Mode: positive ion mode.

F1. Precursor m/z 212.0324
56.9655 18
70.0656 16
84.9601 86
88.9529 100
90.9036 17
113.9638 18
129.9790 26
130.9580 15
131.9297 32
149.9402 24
Likely inorganic or metal-containing ion. Confidence 0.65. Eluted at 361 s.

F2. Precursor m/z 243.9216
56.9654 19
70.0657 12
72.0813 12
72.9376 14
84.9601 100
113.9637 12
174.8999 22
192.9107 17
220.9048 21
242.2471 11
Likely inorganic or metal-containing ion. Confidence 0.80. Eluted at 362 s.

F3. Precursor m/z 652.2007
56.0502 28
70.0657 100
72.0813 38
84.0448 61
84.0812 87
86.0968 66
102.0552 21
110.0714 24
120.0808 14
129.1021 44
Low-mass fragments fit 120.0808 C8H10N+, 110.0714 C5H8N3+, 102.0552 C4H8NO2+, 86.0968 C5H12N+, 84.0812 C5H10N+, 84.0448 C4H6NO+, 72.0813 C4H10N+, 70.0657 C4H8N+, 56.0502 C3H6N+. Often a marker: 110.0714 (histidine immonium), 86.0968 (leucine or isoleucine immonium), 84.0812 (lysine or pipecolate immonium); isomers are possible. No formula scored well. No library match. Eluted at 362 s.

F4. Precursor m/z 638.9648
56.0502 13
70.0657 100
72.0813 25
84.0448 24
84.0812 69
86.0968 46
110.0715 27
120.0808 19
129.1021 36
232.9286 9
Low-mass fragments fit 120.0808 C8H10N+, 110.0715 C5H8N3+, 86.0968 C5H12N+, 84.0812 C5H10N+, 84.0448 C4H6NO+, 72.0813 C4H10N+, 70.0657 C4H8N+, 56.0502 C3H6N+. Often a marker: 120.0808 (phenylalanine immonium), 110.0715 (histidine immonium), 86.0968 (leucine or isoleucine immonium); isomers are possible. No formula scored well. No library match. Eluted at 362 s.

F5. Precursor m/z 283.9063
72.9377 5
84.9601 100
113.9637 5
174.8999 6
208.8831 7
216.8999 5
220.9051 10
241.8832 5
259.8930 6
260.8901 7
Tentative composition C7HCl2N3NaO2S+. Eluted at 364 s.

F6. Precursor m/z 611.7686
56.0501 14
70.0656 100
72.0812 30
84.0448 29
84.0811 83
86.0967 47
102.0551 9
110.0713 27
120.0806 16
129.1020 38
Low-mass fragments fit 120.0806 C8H10N+, 110.0713 C5H8N3+, 102.0551 C4H8NO2+, 86.0967 C5H12N+, 84.0811 C5H10N+, 84.0448 C4H6NO+, 72.0812 C4H10N+, 70.0656 C4H8N+, 56.0501 C3H6N+. Often a marker: 120.0806 (phenylalanine immonium), 110.0713 (histidine immonium), 86.0967 (leucine or isoleucine immonium); isomers are possible. No formula scored well. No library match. Eluted at 364 s.

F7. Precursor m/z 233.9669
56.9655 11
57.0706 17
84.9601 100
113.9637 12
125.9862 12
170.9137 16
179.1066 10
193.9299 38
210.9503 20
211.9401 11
Likely inorganic or metal-containing ion. Confidence 0.80. Eluted at 364 s.

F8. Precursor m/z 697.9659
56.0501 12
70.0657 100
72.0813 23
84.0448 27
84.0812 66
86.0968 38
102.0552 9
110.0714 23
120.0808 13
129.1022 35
Low-mass fragments fit 120.0808 C8H10N+, 110.0714 C5H8N3+, 102.0552 C4H8NO2+, 86.0968 C5H12N+, 84.0812 C5H10N+, 84.0448 C4H6NO+, 72.0813 C4H10N+, 70.0657 C4H8N+, 56.0501 C3H6N+. Often a marker: 110.0714 (histidine immonium), 86.0968 (leucine or isoleucine immonium), 84.0812 (lysine or pipecolate immonium); isomers are possible. No formula scored well. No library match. Eluted at 366 s.

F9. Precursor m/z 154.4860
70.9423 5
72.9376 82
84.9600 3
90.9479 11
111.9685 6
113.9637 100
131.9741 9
Likely inorganic or metal-containing ion. Confidence 0.80. Eluted at 367 s.

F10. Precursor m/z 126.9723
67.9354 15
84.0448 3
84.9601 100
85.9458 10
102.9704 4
Likely inorganic or metal-containing ion. Confidence 0.80. Eluted at 368 s.

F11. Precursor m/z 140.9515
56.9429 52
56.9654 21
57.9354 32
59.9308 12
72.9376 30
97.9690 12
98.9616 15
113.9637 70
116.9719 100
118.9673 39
Likely inorganic or metal-containing ion. Confidence 0.80. Eluted at 369 s.

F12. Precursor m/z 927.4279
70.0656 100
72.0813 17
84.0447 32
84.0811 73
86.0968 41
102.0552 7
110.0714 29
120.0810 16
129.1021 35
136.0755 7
Low-mass fragments fit 120.0810 C8H10N+, 110.0714 C5H8N3+, 102.0552 C4H8NO2+, 86.0968 C5H12N+, 84.0811 C5H10N+, 84.0447 C4H6NO+, 72.0813 C4H10N+, 70.0656 C4H8N+. Often a marker: 120.0810 (phenylalanine immonium), 110.0714 (histidine immonium), 86.0968 (leucine or isoleucine immonium); isomers are possible. No formula scored well. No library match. Eluted at 370 s.

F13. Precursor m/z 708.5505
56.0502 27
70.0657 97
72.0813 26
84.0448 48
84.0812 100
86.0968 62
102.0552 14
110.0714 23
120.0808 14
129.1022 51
Low-mass fragments fit 120.0808 C8H10N+, 110.0714 C5H8N3+, 102.0552 C4H8NO2+, 86.0968 C5H12N+, 84.0812 C5H10N+, 84.0448 C4H6NO+, 72.0813 C4H10N+, 70.0657 C4H8N+, 56.0502 C3H6N+. Often a marker: 110.0714 (histidine immonium), 86.0968 (leucine or isoleucine immonium), 84.0812 (lysine or pipecolate immonium); isomers are possible. No formula scored well. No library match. Eluted at 371 s.

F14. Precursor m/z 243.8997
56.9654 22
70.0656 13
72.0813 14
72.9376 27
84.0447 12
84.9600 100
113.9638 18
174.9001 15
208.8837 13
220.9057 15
Likely inorganic or metal-containing ion. Confidence 0.65. Eluted at 373 s.

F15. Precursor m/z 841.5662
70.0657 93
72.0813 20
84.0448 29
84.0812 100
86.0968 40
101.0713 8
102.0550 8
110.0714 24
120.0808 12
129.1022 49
Low-mass fragments fit 120.0808 C8H10N+, 110.0714 C5H8N3+, 102.0550 C4H8NO2+, 101.0713 C4H9N2O+, 86.0968 C5H12N+, 84.0812 C5H10N+, 84.0448 C4H6NO+, 72.0813 C4H10N+, 70.0657 C4H8N+. Often a marker: 110.0714 (histidine immonium), 86.0968 (leucine or isoleucine immonium), 84.0812 (lysine or pipecolate immonium); isomers are possible. No formula scored well. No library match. Eluted at 373 s.

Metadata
Mass spectrometer: Q Exactive Plus
Run type: standard
Method: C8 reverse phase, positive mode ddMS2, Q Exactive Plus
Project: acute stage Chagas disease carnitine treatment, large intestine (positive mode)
